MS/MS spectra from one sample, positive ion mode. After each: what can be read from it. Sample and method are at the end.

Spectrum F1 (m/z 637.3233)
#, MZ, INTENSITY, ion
1, 637.324, 0.17, C34H45N4O8+ (precursor)
2, 512.239, 0.05, 
3, 469.257, 0.07, 
4, 345.178, 0.06, 
5, 344.173, 1.00, 
6, 343.166, 0.35, C19H23N2O4+
7, 329.149, 0.02, 
8, 285.159, 0.03, 
9, 271.144, 0.06, C16H19N2O2+
ID: Ion C34H45N4O8+, likely [2M+H]+ of C17H22N2O4; structure open. Another ion of the same compound would help confirm this. Eluted at 3.0 min.

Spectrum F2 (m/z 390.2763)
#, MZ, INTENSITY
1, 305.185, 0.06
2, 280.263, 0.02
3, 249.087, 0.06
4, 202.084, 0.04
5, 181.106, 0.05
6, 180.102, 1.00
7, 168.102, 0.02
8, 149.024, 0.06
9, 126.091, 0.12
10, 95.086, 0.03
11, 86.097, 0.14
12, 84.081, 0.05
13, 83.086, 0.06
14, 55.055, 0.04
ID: Small ions: 86.097 C5H12N+, 83.086 C6H11+. Eluted at 3.0 min.

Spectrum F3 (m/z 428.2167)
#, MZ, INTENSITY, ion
1, 304.138, 0.05, 
2, 303.134, 1.00, C16H19N2O4+
3, 302.139, 0.11, C17H20NO4+
4, 285.123, 0.09, C16H17N2O3+
5, 243.112, 0.03, 
6, 180.102, 0.08, C10H14NO2+
7, 166.086, 0.03, 
8, 138.055, 0.03, 
9, 126.091, 0.14, C7H12NO+
10, 84.081, 0.04, C5H10N+
11, 83.086, 0.10, C6H11+
12, 72.081, 0.03, 
13, 70.065, 0.03, 
14, 55.055, 0.06, C4H7+
ID: Ion formula probably C23H30N3O5+. Eluted at 3.1 min.

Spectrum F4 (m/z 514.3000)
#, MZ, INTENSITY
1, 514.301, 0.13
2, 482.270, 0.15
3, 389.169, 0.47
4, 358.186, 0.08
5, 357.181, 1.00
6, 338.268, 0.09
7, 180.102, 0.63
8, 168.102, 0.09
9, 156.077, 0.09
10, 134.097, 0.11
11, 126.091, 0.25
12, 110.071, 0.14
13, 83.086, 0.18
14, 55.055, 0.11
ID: Small ions: 134.097 C9H12N+, 83.086 C6H11+, 55.055 C4H7+. Eluted at 3.1 min.

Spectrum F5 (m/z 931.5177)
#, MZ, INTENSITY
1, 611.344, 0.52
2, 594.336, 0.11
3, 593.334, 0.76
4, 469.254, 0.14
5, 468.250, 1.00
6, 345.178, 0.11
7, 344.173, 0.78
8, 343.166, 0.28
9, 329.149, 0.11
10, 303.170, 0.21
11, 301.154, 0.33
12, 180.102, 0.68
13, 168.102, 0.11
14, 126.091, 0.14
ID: No annotation. Eluted at 3.1 min.

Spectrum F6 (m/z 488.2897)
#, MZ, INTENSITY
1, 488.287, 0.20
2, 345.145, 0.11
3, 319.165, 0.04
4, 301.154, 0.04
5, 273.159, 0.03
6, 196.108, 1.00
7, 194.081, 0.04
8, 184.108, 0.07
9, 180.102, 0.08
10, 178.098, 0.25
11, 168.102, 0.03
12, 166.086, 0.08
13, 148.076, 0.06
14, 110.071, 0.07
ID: Ranked ion formulas (unconfirmed): C30H38N3O3+ (score 0.23, explains 93%). Eluted at 3.1 min.

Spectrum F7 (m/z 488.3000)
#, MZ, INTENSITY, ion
1, 345.145, 0.70, 
2, 319.165, 0.11, 
3, 301.154, 0.13, C14H23NO6+•
4, 273.159, 0.10, 
5, 196.110, 0.50, C11H16O3+•
6, 194.081, 0.11, C10H12NO3+
7, 181.106, 0.12, 
8, 180.102, 1.00, C10H14NO2+
9, 178.098, 0.07, 
10, 166.086, 0.27, C9H12NO2+
11, 148.076, 0.21, C9H10NO+
12, 134.097, 0.37, C9H12N+
13, 126.091, 0.13, C7H12NO+
14, 83.086, 0.08, C6H11+
ID: Ion formula probably C28H42NO6+. Eluted at 3.2 min.

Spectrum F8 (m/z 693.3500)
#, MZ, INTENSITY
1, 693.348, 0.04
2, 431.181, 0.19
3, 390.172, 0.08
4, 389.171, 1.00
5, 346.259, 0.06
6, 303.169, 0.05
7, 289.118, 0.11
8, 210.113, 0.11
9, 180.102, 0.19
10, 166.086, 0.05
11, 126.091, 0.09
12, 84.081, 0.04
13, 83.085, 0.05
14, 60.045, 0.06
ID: Small ions: 83.085 C6H11+, 60.045 C2H6NO+. Eluted at 3.2 min.

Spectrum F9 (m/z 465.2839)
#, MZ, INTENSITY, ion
1, 429.263, 0.41, C26H37O5+
2, 411.253, 1.00, C26H35O4+
3, 393.243, 0.63, C26H33O3+
4, 387.254, 0.44, C24H35O4+
5, 383.258, 0.43, C25H35O3+
6, 369.243, 0.38, C24H33O3+
7, 365.248, 0.37, C25H33O2+
8, 351.232, 0.48, C24H31O2+
9, 309.185, 0.35, 
10, 149.096, 0.32, C10H13O+
11, 133.101, 0.55, C10H13+
12, 119.086, 0.41, C9H11+
13, 107.086, 0.36, C8H11+
14, 99.044, 0.35, C5H7O2+
ID: Ion C26H41O7+, likely [M+H]+ of C26H40O7; structure open. Eluted at 3.3 min.

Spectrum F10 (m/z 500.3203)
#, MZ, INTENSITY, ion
1, 447.273, 0.28, C26H39O6+
2, 429.263, 0.65, C26H37O5+
3, 411.253, 1.00, C26H35O4+
4, 393.242, 0.43, 
5, 387.254, 0.29, C24H35O4+
6, 383.258, 0.33, C25H35O3+
7, 369.243, 0.32, C24H33O3+
8, 365.248, 0.24, C25H33O2+
9, 351.232, 0.29, C24H31O2+
10, 309.184, 0.20, 
11, 233.153, 0.19, C15H21O2+
12, 191.143, 0.19, C13H19O+
13, 133.101, 0.19, C10H13+
14, 99.044, 0.23, C5H7O2+
ID: Ion C26H46NO8+, likely [M+NH4]+ of C26H42O8; structure open. Eluted at 3.3 min.

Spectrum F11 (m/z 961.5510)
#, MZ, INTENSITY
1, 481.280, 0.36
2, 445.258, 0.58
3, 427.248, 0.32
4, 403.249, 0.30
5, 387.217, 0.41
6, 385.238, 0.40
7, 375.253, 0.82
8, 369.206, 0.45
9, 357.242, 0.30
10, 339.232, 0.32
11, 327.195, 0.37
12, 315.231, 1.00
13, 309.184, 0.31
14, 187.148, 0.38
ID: Unknown. Eluted at 3.3 min.

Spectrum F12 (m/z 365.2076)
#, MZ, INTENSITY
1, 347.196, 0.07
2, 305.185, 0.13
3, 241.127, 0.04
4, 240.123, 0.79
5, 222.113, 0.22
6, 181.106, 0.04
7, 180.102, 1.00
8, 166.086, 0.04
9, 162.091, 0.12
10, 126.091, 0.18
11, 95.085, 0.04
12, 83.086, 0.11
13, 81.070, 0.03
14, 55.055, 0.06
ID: Ranked ion formulas (unconfirmed): C19H29N2O5+ (score 0.64, explains 93%). The first would be C19H28N2O5 as [M+H]+. Under C19H29N2O5+: peaks explained: 347.196 C19H27N2O4+, 305.185 C17H25N2O3+, 240.123 C12H18NO4+, 222.113 C12H16NO3+, 180.102 C10H14NO2+, 166.086 C9H12NO2+, 162.091 C10H12NO+, 126.091 C7H12NO+, 95.085 C7H11+, 83.086 C6H11+, 55.055 C4H7+. Losses from the precursor: C2H4O2 to 305.185. Eluted at 3.3 min.

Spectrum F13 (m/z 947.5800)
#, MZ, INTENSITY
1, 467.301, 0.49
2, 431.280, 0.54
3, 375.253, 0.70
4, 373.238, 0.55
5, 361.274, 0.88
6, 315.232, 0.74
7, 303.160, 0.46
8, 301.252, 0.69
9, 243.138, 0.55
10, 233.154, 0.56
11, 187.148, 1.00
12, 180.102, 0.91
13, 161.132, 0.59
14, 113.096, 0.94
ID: Small ions: 161.132 C12H17+. Eluted at 3.3 min.

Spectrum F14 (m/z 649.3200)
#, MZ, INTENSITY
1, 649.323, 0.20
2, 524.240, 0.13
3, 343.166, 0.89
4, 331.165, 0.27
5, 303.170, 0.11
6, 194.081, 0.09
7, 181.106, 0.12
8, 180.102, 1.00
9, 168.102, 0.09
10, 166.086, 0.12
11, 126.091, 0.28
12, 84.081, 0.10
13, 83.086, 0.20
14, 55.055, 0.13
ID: Small ions: 84.081 C5H10N+, 83.086 C6H11+, 55.055 C4H7+. Eluted at 3.3 min.

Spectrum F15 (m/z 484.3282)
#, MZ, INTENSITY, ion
1, 467.301, 0.34, C26H43O7+
2, 373.238, 0.37, C23H33O4+
3, 361.274, 0.62, C23H37O3+
4, 359.198, 0.36, 
5, 359.160, 1.00, 
6, 355.227, 0.35, C23H31O3+
7, 331.165, 0.38, C15H25NO7+•
8, 301.252, 0.50, C21H33O+
9, 187.148, 0.55, C14H19+
10, 180.102, 0.62, C10H14NO2+
11, 161.132, 0.37, C12H17+
12, 126.091, 0.48, 
13, 113.096, 0.77, C7H13O+
14, 83.086, 0.47, C6H11+
ID: Ion formula probably C26H46NO7+. Eluted at 3.3 min.

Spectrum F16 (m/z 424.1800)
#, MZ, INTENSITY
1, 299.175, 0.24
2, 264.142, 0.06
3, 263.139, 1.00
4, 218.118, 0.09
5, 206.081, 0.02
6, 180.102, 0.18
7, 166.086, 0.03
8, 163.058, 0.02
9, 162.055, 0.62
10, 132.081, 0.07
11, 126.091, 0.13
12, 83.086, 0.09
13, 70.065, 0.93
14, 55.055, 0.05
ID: Small ions: 132.081 C9H10N+, 83.086 C6H11+, 70.065 C4H8N+, 55.055 C4H7+. Eluted at 3.3 min.

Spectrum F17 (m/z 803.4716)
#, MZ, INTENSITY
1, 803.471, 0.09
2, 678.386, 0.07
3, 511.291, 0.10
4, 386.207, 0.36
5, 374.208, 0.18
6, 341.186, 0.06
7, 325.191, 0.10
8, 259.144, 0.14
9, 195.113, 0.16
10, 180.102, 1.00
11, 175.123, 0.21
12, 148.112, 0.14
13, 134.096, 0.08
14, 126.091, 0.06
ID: Small ions: 148.112 C10H14N+, 134.096 C9H12N+. Eluted at 3.4 min.

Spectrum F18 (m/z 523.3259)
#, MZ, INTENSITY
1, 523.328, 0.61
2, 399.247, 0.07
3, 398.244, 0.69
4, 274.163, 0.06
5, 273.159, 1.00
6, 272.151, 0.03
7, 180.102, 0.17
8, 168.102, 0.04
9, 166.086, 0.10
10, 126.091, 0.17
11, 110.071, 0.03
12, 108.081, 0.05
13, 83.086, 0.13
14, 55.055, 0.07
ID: Small ions: 83.086 C6H11+, 55.055 C4H7+. Eluted at 3.4 min.

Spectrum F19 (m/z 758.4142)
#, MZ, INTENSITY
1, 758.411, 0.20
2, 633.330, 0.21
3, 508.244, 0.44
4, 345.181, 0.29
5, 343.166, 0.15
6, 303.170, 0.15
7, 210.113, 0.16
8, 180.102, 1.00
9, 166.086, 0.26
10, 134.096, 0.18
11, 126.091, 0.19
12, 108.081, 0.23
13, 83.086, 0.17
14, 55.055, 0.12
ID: Small ions: 134.096 C9H12N+, 108.081 C7H10N+, 83.086 C6H11+, 55.055 C4H7+. Eluted at 3.4 min.

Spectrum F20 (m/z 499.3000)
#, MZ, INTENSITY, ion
1, 467.265, 0.18, 
2, 374.161, 0.06, 
3, 343.185, 0.08, 
4, 342.182, 1.00, C19H27NaO4+•
5, 300.170, 0.10, 
6, 283.144, 0.06, 
7, 180.102, 0.14, 
8, 178.086, 0.06, 
9, 177.102, 0.30, 
10, 175.087, 0.11, 
11, 168.102, 0.05, 
12, 147.092, 0.08, 
13, 126.091, 0.11, 
14, 83.086, 0.09, C6H11+
ID: Ion formula probably C28H44NaO6+. The call may need more than this one scan. Eluted at 3.5 min.

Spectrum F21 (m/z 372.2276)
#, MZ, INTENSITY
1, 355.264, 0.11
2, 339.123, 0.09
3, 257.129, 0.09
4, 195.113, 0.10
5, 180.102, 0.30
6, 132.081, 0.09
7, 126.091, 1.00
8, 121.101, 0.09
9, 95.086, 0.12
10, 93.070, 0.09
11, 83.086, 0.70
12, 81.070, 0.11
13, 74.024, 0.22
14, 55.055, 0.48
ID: Ranked ion formulas (unconfirmed): C21H30N3O3+ (score 0.28, explains 85%). Small ions: 132.081 C9H10N+, 95.086 C7H11+, 93.070 C7H9+, 83.086 C6H11+, 81.070 C6H9+, 74.024 C2H4NO2+, 55.055 C4H7+. Eluted at 3.5 min.

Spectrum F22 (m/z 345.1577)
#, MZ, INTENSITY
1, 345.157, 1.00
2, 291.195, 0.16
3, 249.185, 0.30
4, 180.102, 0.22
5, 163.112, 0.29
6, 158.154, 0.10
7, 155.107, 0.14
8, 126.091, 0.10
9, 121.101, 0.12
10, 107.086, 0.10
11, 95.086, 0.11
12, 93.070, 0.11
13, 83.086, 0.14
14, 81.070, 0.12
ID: Small ions: 107.086 C8H11+, 95.086 C7H11+, 93.070 C7H9+, 83.086 C6H11+, 81.070 C6H9+. Eluted at 3.5 min.

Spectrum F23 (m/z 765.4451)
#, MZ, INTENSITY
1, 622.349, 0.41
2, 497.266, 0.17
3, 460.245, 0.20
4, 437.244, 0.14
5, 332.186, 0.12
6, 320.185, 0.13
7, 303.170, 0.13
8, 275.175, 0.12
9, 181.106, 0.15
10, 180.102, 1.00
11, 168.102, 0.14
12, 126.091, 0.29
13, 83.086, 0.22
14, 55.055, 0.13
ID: Small ions: 83.086 C6H11+, 55.055 C4H7+. Eluted at 3.5 min.

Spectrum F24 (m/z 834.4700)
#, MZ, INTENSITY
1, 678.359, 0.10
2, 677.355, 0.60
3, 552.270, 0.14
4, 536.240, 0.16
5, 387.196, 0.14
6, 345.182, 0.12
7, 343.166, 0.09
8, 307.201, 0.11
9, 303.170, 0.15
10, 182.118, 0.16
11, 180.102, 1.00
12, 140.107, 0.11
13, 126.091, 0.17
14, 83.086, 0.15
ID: Small ions: 83.086 C6H11+. Eluted at 3.5 min.

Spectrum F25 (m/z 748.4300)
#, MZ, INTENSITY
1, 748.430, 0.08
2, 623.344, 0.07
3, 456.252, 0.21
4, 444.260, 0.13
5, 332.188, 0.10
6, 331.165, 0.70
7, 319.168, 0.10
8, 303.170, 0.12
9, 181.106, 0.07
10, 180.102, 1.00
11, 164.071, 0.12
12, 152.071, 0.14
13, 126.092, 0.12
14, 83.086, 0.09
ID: Small ions: 83.086 C6H11+. Eluted at 3.6 min.

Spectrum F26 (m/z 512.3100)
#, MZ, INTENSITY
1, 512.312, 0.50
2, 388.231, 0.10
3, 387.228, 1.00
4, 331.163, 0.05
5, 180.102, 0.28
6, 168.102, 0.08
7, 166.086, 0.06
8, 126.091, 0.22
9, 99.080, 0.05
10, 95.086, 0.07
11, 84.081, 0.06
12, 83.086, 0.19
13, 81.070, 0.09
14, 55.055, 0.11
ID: Small ions: 95.086 C7H11+, 84.081 C5H10N+, 83.086 C6H11+, 81.070 C6H9+, 55.055 C4H7+. Eluted at 3.6 min.

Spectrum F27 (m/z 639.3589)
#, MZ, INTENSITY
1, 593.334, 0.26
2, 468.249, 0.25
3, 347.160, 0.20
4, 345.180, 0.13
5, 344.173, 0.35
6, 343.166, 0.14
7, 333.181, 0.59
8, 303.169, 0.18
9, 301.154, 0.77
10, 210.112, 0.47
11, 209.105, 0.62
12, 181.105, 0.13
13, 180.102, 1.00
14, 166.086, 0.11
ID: Not annotated. Eluted at 3.6 min.

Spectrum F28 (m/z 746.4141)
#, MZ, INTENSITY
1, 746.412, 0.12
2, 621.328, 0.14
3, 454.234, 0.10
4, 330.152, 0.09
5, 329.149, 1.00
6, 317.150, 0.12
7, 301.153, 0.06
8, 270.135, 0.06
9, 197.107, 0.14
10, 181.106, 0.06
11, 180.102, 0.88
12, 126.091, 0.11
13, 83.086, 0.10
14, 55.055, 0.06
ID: Small ions: 83.086 C6H11+, 55.055 C4H7+. Eluted at 3.6 min.

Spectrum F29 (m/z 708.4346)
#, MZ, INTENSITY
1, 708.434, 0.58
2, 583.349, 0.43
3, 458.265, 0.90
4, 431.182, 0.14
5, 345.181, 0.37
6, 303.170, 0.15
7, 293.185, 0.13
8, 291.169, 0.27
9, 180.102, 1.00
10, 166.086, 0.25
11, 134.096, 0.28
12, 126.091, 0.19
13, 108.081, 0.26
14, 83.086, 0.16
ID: Small ions: 134.096 C9H12N+, 108.081 C7H10N+, 83.086 C6H11+. Eluted at 3.7 min.

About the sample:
Source: Homo sapiens
MS platform: Q Exactive
Clinical group: healthy
Material: feces
Method: C18 positive ESI, Q Exactive
Extract: ethanol-water (9:1)
Dataset: Amerindians UrbanizationGradient
Keywords: feces, urine, skin, urban
Accession: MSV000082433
